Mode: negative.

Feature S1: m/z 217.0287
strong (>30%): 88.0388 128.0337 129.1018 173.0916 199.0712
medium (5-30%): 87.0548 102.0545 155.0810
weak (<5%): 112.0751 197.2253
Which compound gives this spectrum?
Ion formula probably C5H12O7P-. What was isolated is the M+2 isotope of that ion. The spectrum may be mixed. Observed at 9.0 min. CE 30.

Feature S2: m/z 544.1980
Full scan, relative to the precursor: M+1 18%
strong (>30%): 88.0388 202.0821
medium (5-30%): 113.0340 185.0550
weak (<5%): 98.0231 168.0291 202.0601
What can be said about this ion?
By mass alone: 88.0388 C3H6NO2-. Formula candidates: C19H34N3O15- 0.18. Observed at 9.0 min. CE 30.

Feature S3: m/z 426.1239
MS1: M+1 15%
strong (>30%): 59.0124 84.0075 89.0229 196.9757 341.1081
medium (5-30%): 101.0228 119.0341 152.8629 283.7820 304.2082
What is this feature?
By mass alone: 89.0229 C3H5O3-, 84.0075 C3H2NO2-, 59.0124 C2H3O2-. Observed at 8.6 min. CE 30.

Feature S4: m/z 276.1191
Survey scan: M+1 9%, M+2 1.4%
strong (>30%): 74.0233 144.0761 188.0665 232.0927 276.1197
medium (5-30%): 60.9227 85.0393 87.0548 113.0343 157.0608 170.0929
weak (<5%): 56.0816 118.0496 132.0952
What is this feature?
C10H18N3O6-; most likely C10H19N3O6 as [M-H]-. No structure assigned. Observed at 9.2 min. CE 30.
Candidates for C10H19N3O6 [M-H]-, with the chance of each: Thr-Thr-Gly, CC(O)C(N)C(=O)NC(C(=O)NCC(=O)O)C(C)O (0.19) | Thr-Gly-Thr, CC(O)C(N)C(=O)NCC(=O)NC(C(=O)O)C(C)O (0.04) | none of these (0.77)
Fragment ions: 276.1197 C10H18N3O6- (precursor) | 188.0665 C6H10N3O4- (loss of C4H8O2) | 157.0608 C6H9N2O3- | 144.0761 C5H10N3O2- | 118.0496 C4H8NO3- | 113.0343 C4H5N2O2- | 87.0548 C3H7N2O- | 85.0393 C3H5N2O- | 74.0233 C2H4NO2-

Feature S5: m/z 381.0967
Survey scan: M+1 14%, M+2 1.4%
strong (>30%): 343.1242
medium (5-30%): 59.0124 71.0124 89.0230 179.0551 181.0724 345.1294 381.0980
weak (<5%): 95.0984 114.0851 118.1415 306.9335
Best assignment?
Tentatively maltitol, OCC(O)C(O)C(OC1OC(CO)C(O)C(O)C1O)C(O)CO or a related isomer (C12H24O11, [M+Cl]-). What was isolated is the M+2 isotope of that ion. Observed at 9.2 min. CE 30.

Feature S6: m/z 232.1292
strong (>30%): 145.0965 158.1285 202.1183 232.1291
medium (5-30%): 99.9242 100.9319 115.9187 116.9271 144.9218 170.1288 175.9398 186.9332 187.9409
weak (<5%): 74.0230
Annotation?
Neutral losses: CH2O to 202.1183, C2H2O3 to 158.1285. Formula candidates: C9H18N3O4- 0.37. The spectrum may be mixed. Observed at 10.0 min. CE 30.

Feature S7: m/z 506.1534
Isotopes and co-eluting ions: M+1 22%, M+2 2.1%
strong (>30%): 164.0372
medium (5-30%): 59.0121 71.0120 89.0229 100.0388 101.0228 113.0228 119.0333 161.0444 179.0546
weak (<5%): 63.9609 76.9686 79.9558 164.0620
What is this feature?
By mass alone: 89.0229 C3H5O3-, 71.0120 C3H3O2-, 59.0121 C2H3O2-. Observed at 8.7 min. CE 30.

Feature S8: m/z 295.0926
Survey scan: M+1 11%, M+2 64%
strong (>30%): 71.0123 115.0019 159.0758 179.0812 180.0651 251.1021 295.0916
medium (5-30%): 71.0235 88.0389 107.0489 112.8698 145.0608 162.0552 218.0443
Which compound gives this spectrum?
Likely Tyrosyl-Aspartate, NC(Cc1ccc(O)cc1)C(=O)NC(CC(=O)O)C(=O)O or a close isomer (C13H16N2O6, [M-H]-). Observed at 8.5 min. CE 30.
Candidates for C13H16N2O6 [M-H]-, with the chance of each: Tyrosyl-Aspartate, NC(Cc1ccc(O)cc1)C(=O)NC(CC(=O)O)C(=O)O (0.75) | none of these (0.25)
Fragment ions: 295.0916 C13H15N2O6- (precursor) | 251.1021 C12H15N2O4- (loss of CO2) | 218.0443 C11H8NO4- (loss of C2H7NO2) | 180.0651 C9H10NO3- | 179.0812 C9H11N2O2- | 162.0552 C9H8NO2- | 159.0758 C6H11N2O3- | 145.0608 C5H9N2O3- | 115.0019 C4H3O4- | 107.0489 C7H7O- | 88.0389 C3H6NO2- | 71.0235 C2H3N2O- | 71.0123 C3H3O2-

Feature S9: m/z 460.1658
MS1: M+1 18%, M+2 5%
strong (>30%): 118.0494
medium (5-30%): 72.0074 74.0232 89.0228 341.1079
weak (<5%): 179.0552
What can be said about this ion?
Ion formula probably C16H30NO14-. Observed at 8.5 min. CE 30.
Fragment ions: 118.0494 C4H8NO3- | 89.0228 C3H5O3- | 74.0232 C2H4NO2- | 72.0074 C2H2NO2-

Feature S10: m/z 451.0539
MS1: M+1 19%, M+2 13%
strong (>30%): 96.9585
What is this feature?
Ion formula probably C16H19O13S-. Observed at 10.1 min. CE 30.
Candidates for C16H20O13S [M-H]-, with the chance of each: O=C(CC(OS(=O)(=O)O)c1ccc(O)c(O)c1)OC1CC(O)(C(=O)O)CC(O)C1O (in silico) (0.11) | none of these (0.89)
Fragment ions: 96.9585 HO4S-

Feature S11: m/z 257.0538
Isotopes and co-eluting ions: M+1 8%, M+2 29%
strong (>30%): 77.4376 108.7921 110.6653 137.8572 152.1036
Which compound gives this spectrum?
The ion is C7H14ClN2O6-. Another ion of the same compound would help confirm this. Some main peaks are unassigned, so the spectrum may be mixed. Observed at 8.2 min. CE 30.

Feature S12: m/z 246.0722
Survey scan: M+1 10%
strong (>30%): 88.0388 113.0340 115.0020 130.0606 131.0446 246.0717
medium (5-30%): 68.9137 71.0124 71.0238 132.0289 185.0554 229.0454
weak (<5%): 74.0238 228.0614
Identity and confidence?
Tentatively Asn-Asp, NC(=O)CC(N)C(=O)NC(CC(=O)O)C(=O)O or a related isomer (C8H13N3O6, [M-H]-). Observed at 9.5 min. CE 30.
Candidates for C8H13N3O6 [M-H]-, with the chance of each: Asn-Asp, NC(=O)CC(N)C(=O)NC(CC(=O)O)C(=O)O (0.70) | none of these (0.30)
Fragment ions: 246.0717 C8H12N3O6- (precursor) | 229.0454 C8H9N2O6- (loss of NH3) | 228.0614 C8H10N3O5- (loss of H2O) | 185.0554 C7H9N2O4- (loss of CH3NO2) | 132.0289 C4H6NO4- | 131.0446 C4H7N2O3- | 130.0606 C4H8N3O2- | 115.0020 C4H3O4- | 113.0340 C4H5N2O2- | 88.0388 C3H6NO2- | 74.0238 C2H4NO2- | 71.0238 C2H3N2O- | 71.0124 C3H3O2-

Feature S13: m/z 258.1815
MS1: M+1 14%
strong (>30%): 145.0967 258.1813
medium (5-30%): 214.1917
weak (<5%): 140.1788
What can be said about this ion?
C12H24N3O3-; most likely C12H25N3O3 as [M-H]-. No structure assigned. Observed at 9.2 min. CE 30.
Fragment ions: 258.1813 C12H24N3O3- (precursor) | 214.1917 C11H24N3O- (loss of CO2) | 145.0967 C6H13N2O2-

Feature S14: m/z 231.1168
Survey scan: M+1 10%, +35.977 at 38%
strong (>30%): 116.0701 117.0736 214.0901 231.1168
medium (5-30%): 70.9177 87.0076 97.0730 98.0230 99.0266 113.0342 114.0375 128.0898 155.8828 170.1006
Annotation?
The ion is C9H16N3O4-. What was isolated is the M+1 isotope of that ion. Observed at 8.3 min. CE 30.

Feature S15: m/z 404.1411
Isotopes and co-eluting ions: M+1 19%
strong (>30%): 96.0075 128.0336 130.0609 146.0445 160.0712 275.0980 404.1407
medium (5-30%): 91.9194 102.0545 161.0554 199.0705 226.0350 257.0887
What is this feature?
Neutral losses: C5H7NO3 to 275.0980. By mass alone: 102.0545 C4H8NO2-. Observed at 9.7 min. CE 30.

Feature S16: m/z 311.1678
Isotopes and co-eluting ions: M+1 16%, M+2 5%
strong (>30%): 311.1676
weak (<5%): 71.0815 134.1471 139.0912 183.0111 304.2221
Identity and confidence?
Ion formula probably C17H27O3S-. Observed at 14.9 min. CE 30.

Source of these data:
Instrument: Thermo Q Exactive Plus Orbitrap
Preparation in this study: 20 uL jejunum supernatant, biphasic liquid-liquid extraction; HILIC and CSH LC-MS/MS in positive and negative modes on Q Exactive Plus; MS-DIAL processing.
Sample metadata: method: HILIC, negative mode; run type: pooled QC; material: Jejunum
Study: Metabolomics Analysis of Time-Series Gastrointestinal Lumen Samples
